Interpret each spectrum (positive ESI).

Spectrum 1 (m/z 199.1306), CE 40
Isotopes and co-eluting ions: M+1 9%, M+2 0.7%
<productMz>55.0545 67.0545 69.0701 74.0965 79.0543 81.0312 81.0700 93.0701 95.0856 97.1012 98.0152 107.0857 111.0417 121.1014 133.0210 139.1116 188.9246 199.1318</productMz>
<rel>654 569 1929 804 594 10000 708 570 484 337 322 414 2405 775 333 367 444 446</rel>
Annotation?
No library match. Formula: undetermined. RT = 434 s

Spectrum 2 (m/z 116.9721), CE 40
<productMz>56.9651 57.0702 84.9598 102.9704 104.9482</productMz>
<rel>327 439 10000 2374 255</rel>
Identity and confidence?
Likely inorganic or metal-containing ion. The spectrum may be mixed. RT = 434 s

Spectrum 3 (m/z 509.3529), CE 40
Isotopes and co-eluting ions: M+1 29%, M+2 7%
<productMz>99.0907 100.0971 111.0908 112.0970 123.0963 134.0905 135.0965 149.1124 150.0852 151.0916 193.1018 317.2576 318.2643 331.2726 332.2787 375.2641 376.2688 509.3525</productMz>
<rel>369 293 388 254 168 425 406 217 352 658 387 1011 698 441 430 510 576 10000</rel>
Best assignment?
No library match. Formula: undetermined. RT = 435 s

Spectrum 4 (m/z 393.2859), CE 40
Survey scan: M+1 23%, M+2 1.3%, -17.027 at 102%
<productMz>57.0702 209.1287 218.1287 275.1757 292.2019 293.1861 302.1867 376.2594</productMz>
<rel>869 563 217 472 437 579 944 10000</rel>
<ion>"C4H9+" "C11H17N2O2+" "" "C16H23N2O2+" "C16H26N3O2+" "C16H25N2O3+" "" "C21H34N3O3+ (NH3 lost)"</ion>
Identity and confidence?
[M+NH4]+ of C21H33N3O3; best candidate, uncertain: CC(C)(C)C(=O)Nc1cc(NC(=O)C(C)(C)C)cc(NC(=O)C(C)(C)C)c1. RT = 439 s.
Possible structures for C21H33N3O3 [M+NH4]+ (probability): CC(C)(C)C(=O)Nc1cc(NC(=O)C(C)(C)C)cc(NC(=O)C(C)(C)C)c1: 0.61 | other: 0.39

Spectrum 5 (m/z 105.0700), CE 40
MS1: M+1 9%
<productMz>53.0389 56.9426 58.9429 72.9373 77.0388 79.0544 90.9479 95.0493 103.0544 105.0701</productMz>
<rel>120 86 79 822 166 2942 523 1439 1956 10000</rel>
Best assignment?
The ion is C8H9+. RT = 442 s

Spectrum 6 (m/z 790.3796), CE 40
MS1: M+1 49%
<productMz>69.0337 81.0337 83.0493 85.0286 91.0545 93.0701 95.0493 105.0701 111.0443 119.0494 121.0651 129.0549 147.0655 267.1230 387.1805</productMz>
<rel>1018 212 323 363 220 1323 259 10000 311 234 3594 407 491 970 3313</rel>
<ion>"C4H5O+" "" "" "" "" "C7H9+" "" "C8H9+" "" "" "C8H9O+" "C6H9O3+" "C6H11O4+" "C14H19O5+" "C22H27O6+"</ion>
Which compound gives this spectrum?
Ion C44H56NO12+, likely [2M+NH4]+ of C22H26O6; structure open. Another ion of the same compound would help confirm this. RT = 442 s

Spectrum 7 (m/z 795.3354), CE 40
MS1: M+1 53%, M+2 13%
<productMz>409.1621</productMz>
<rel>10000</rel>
<ion>"C22H26NaO6+"</ion>
Best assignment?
Ion C44H52NaO12+, likely [2M+Na]+ of C22H26O6; structure open. Another ion of the same compound would help confirm this. RT = 442 s

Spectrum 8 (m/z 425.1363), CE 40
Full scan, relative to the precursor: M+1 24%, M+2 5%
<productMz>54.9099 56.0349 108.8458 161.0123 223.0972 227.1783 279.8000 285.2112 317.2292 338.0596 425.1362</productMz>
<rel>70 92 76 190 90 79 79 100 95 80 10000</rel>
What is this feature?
The ion is C22H26KO6+. Another ion of the same compound would help confirm this. RT = 442 s

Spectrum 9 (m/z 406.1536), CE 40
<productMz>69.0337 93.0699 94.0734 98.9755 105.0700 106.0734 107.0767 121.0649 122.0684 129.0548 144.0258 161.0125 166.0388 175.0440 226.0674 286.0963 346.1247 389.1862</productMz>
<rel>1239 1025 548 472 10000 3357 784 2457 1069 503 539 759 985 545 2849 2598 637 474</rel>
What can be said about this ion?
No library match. Formula: undetermined. The spectrum may be mixed. RT = 443 s

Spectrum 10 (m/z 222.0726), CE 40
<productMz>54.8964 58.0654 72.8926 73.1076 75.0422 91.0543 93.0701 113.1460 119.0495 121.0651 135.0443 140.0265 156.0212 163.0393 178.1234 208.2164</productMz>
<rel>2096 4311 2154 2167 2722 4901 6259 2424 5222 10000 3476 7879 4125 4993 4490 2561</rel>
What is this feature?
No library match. Formula: undetermined. RT = 444 s

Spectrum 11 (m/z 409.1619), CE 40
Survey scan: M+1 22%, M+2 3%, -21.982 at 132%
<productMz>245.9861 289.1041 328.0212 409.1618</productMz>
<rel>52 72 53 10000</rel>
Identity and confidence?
Ion formula probably C22H26NaO6+. RT = 445 s

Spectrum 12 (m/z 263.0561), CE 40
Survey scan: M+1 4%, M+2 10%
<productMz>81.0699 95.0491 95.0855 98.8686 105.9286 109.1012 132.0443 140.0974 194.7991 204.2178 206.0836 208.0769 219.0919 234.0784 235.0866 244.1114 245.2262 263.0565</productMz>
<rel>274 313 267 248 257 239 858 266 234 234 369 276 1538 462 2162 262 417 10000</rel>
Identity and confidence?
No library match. Formula: undetermined. RT = 447 s

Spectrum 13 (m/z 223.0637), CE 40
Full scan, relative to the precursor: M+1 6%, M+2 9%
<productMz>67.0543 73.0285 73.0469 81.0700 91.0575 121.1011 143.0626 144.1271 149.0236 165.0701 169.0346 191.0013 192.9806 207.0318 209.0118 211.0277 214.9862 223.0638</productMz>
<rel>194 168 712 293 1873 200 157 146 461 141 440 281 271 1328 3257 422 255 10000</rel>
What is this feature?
Likely metal adduct ion. RT = 448 s

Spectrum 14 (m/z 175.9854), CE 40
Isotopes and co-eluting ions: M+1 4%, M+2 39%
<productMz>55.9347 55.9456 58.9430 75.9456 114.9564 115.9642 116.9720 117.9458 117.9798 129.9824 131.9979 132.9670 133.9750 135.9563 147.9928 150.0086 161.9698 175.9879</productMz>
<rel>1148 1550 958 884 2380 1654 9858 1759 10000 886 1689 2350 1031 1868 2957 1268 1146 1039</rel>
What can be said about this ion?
Likely inorganic or metal-containing ion. RT = 448 s

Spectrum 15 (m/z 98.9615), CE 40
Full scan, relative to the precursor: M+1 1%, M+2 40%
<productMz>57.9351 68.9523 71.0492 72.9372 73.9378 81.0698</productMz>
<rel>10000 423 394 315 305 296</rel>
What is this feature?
Likely inorganic or metal-containing ion. RT = 449 s

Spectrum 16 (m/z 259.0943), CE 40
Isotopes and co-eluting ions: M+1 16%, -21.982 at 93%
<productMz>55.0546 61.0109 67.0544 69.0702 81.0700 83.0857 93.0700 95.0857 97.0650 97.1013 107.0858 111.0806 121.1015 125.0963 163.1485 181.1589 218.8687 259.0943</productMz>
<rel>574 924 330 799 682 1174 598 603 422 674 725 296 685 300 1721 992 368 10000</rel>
<ion>"C4H7+" "" "C5H7+" "C5H9+" "C6H9+" "C6H11+" "C7H9+" "C7H11+" "C6H9O+" "C7H13+" "C8H11+" "C7H11O+" "C9H13+" "C8H13O+" "" "" "" "C13H16NaO4+ precursor"</ion>
Best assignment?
The ion is C13H16NaO4+. Class: Benzene and substituted derivatives. Another ion of the same compound would help confirm this. RT = 453 s

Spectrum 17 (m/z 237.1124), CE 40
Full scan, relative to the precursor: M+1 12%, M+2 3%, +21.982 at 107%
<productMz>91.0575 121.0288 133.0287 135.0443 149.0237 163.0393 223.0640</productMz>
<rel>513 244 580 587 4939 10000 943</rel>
<ion>"" "" "C8H5O2+" "C8H7O2+" "C8H5O3+ (C5H12O lost)" "C9H7O3+ (C4H10O lost)" ""</ion>
Annotation?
[M+H]+ of C13H16O4; probably Butyl methyl phthalate, CCCCOC(=O)c1ccccc1C(=O)OC or a near isomer. RT = 453 s.
Possible structures for C13H16O4 [M+H]+ (probability): Butyl methyl phthalate, CCCCOC(=O)c1ccccc1C(=O)OC: 0.73 | other: 0.27

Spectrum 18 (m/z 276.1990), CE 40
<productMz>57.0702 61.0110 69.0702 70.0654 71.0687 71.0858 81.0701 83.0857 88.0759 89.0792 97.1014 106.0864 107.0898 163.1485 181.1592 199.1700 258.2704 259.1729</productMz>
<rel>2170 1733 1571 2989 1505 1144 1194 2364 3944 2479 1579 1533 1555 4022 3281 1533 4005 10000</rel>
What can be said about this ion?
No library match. Formula: undetermined. Precursor loses NH3 to 259.1729. The spectrum may be mixed. RT = 454 s

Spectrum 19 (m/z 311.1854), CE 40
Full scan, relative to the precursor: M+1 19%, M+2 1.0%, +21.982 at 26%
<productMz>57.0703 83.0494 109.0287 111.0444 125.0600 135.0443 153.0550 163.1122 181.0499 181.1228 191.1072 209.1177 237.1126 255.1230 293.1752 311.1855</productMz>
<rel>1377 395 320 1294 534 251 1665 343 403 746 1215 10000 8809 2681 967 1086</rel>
<ion>"C4H9+" "" "" "C6H7O2+" "C7H9O2+" "" "C8H9O3+" "" "C9H9O4+" "C11H17O2+" "C12H15O2+" "C12H17O3+" "C13H17O4+ (C4H10O lost)" "C13H19O5+ (C4H8 lost)" "C17H25O4+ (H2O lost)" "C17H27O5+ precursor"</ion>
What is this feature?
Ion C17H27O5+, likely [M+H]+ of C17H26O5; structure open. RT = 455 s

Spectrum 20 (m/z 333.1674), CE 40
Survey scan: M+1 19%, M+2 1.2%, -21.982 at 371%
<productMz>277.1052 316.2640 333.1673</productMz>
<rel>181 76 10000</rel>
<ion>"C13H18NaO5+ (C4H8 lost)" "" "C17H26NaO5+ precursor"</ion>
Best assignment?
Ion formula probably C17H26NaO5+. RT = 456 s

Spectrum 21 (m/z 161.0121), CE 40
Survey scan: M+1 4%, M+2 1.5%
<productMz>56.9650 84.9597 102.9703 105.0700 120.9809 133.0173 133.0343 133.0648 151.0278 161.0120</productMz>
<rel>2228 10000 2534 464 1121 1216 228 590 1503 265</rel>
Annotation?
Probably not a sample metabolite as such: calcium adduct ion, CaC4H9O4+. RT = 463 s

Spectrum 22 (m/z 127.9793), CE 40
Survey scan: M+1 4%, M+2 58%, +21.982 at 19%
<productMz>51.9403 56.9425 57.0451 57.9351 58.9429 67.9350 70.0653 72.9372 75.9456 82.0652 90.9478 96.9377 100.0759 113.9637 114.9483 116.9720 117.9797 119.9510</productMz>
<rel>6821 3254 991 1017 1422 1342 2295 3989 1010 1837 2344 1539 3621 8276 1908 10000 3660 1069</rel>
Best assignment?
Likely inorganic or metal-containing ion. RT = 464 s

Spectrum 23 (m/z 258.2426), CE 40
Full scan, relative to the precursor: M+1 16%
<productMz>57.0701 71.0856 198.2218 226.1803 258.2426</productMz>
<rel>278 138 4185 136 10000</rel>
<ion>"C4H9+" "" "C13H28N+ (C2H4O2 lost)" "" "C15H32NO2+ precursor"</ion>
Annotation?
Tentatively 3-(dodecylamino)propanoic acid, CCCCCCCCCCCCNCCC(=O)O or a related isomer (C15H31NO2, [M+H]+). Class: Carboxylic acids and derivatives. RT = 467 s.
Possible structures for C15H31NO2 [M+H]+ (probability): 3-(dodecylamino)propanoic acid, CCCCCCCCCCCCNCCC(=O)O: 0.52 | other: 0.48

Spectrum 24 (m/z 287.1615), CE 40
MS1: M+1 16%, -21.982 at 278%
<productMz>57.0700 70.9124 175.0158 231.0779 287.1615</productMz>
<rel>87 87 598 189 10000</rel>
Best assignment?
The ion is C16H24NaO3+. Another ion of the same compound would help confirm this. RT = 469 s

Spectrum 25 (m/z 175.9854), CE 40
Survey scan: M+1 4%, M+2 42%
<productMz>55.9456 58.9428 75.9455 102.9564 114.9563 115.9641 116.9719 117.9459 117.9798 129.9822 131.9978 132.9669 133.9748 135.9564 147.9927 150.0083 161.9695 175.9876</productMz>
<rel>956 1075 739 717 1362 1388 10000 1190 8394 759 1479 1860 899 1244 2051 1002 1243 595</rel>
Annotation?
Likely inorganic or metal-containing ion. RT = 469 s

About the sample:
Source: Mus musculus
Mass spectrometer: Thermo Q Exactive HF hybrid Orbitrap
Genotype: wild type
Time: 2 days
Method: positive mode, BEH C18
Material: brown adipose tissue
Treatment: cold exposure 4 C
Data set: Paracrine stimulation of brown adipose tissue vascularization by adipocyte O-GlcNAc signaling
